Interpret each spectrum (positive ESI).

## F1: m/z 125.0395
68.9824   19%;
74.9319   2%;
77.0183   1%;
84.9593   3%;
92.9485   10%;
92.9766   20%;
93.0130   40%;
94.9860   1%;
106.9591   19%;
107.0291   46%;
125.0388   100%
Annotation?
Likely aluminium adduct ion: AlC2H10O4+. Observed at 4.3 min.

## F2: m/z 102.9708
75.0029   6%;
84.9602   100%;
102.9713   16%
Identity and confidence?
Reads as inorganic or metal-containing ion. Observed at 4.3 min.

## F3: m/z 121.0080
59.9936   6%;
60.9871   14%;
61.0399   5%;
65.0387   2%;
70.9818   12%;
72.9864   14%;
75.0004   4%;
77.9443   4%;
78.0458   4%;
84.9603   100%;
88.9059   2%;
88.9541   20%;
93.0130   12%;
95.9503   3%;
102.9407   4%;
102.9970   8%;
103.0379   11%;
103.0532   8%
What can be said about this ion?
Reads as inorganic or metal-containing ion. Observed at 4.4 min.

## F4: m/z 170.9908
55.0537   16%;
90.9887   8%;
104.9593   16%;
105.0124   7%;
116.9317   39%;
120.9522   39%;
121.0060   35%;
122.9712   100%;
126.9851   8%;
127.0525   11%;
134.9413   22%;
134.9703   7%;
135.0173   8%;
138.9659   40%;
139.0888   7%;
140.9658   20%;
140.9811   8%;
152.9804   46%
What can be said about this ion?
Reads as inorganic or metal-containing ion. Observed at 4.4 min.

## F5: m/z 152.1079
57.0710   37% <C4H9+ (loss of C5H5NO)>;
59.0722   10%;
74.9330   14%;
82.9850   9%;
88.9513   10%;
96.0439   100% <C5H6NO+ (loss of C4H8)>;
104.9587   16%;
106.0658   32% <C7H8N+ (loss of C2H6O)>;
110.0623   19%;
116.9312   10%;
119.0137   8%;
120.9606   9%;
133.9047   8%;
136.9339   8%;
137.0495   16%;
140.9782   9%;
144.0223   14%;
152.1075   47% <C9H14NO+ precursor>
Identity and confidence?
Likely formula C9H13NO ([M+H]+, ion C9H14NO+). Observed at 4.4 min.
Structure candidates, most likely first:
1-(furan-2-yl)-N-isobutylmethanimine, CC(C)CN=Cc1ccco1 as [M+H]+ 28%
1-tert-butylpyridin-1-ium-3-ol, CC(C)(C)[n+]1cccc(O)c1 as [M]+ 5%
1-butylpyridin-1-ium-3-ol, CCCC[n+]1cccc(O)c1 as [M]+ 3%
not listed 64%

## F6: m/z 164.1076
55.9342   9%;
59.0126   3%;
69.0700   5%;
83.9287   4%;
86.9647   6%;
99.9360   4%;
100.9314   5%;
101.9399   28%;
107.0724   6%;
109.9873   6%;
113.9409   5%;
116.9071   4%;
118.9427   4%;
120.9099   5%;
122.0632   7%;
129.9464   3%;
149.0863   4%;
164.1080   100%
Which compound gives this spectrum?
Best ion formula, uncertain: C10H14NO+. Observed at 4.4 min.

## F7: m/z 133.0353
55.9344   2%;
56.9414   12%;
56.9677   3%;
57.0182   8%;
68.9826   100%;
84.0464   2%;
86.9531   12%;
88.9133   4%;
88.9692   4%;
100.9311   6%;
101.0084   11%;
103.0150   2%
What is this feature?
Likely magnesium adduct ion: MgC3H9O4+. Observed at 4.4 min.

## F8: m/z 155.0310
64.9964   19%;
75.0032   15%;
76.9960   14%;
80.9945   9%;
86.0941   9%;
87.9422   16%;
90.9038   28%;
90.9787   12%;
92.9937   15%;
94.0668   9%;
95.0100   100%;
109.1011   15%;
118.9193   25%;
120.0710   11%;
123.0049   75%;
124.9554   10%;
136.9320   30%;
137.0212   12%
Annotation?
Reads as inorganic or metal-containing ion. This scan alone may not settle the call. Observed at 4.5 min.

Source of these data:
Sample origin: Mus musculus
MS platform: 6545 Q-TOF LC/MS
Study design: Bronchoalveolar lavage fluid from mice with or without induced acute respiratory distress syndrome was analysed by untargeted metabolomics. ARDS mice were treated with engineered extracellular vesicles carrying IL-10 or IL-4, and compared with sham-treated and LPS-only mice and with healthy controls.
Treatment: IL-10 engineered extracellular vesicles
Extract: chloroform-methanol-water (1:3:1)
Material: bronchoalveolar lavage fluid
Latitude and longitude as deposited: 40.00 N, 83.02 W
Health: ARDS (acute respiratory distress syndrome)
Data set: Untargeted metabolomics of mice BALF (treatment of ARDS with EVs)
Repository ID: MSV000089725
